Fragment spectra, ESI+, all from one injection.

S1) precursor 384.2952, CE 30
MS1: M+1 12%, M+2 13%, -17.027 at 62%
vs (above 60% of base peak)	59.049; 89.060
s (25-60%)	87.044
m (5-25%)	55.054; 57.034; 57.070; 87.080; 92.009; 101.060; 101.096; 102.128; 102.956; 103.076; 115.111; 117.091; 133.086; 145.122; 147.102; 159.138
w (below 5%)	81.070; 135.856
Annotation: Ion C18H42NO7+, likely [M+NH4]+ of C18H38O7; structure open. Class: Organooxygen compounds. This scan alone may not settle the call. (p = 0.85). It comes off at 3.0 min.
Assigned peaks: 55.054 C4H7+ | 57.034 C3H5O+ | 57.070 C4H9+ | 59.049 C3H7O+ | 81.070 C6H9+ | 87.044 C4H7O2+ | 87.080 C5H11O+ | 89.060 C4H9O2+ | 101.060 C5H9O2+ | 101.096 C6H13O+ | 103.076 C5H11O2+ | 115.111 C7H15O+ | 117.091 C6H13O2+ | 133.086 C6H13O3+ | 145.122 C8H17O2+ | 147.102 C7H15O3+ | 159.138 C9H19O2+
Structure candidates for C18H38O7 [M+NH4]+, most likely first: CCCCOCCCOCCOCCOCCOCCOCCOC (in silico): 0.05 | CCCCCOCCOCCOCCOCCOCCOCCOC: 0.05 | none of these: 0.90

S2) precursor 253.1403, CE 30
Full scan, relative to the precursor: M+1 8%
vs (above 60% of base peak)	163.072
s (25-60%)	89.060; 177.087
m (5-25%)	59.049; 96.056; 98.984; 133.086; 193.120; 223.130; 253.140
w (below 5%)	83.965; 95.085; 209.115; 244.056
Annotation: Mass differences fit C2H4O2 to 193.120. Small ions: 133.086 C6H13O3+, 89.060 C4H9O2+, 59.049 C3H7O+. Commonly read as 89.060 (polyethylene glycol unit), though other structures fit. No confident formula. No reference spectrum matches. It comes off at 2.9 min.

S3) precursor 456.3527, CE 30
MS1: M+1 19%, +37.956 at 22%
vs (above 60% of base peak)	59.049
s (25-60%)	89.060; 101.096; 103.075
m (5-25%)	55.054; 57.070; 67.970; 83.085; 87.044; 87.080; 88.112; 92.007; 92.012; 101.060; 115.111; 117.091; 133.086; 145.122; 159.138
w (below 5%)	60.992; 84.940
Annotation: Ion C22H50NO8+, likely [M+NH4]+ of C22H46O8; structure open. Class: Organooxygen compounds. This scan alone may not settle the call. (p = 0.91). It comes off at 3.0 min.
Assigned peaks: 55.054 C4H7+ | 57.070 C4H9+ | 59.049 C3H7O+ | 60.992 CHO3+ | 83.085 C6H11+ | 87.044 C4H7O2+ | 87.080 C5H11O+ | 89.060 C4H9O2+ | 101.060 C5H9O2+ | 101.096 C6H13O+ | 103.075 C5H11O2+ | 115.111 C7H15O+ | 117.091 C6H13O2+ | 133.086 C6H13O3+ | 145.122 C8H17O2+ | 159.138 C9H19O2+

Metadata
Species: Mus musculus
Instrument: Thermo Q Exactive Orbitrap
Preparation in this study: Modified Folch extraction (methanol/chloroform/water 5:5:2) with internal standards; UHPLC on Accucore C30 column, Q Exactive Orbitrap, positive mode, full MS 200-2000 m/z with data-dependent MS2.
Time: 96 h
Genotype: Bckdha knockout
Material: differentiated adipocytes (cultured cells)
Cobalamin: 500 nM
Dose: 100 uM
Strain: 3T3-L1
Treatment: iso-FA 16:0[D7] tracer
Title: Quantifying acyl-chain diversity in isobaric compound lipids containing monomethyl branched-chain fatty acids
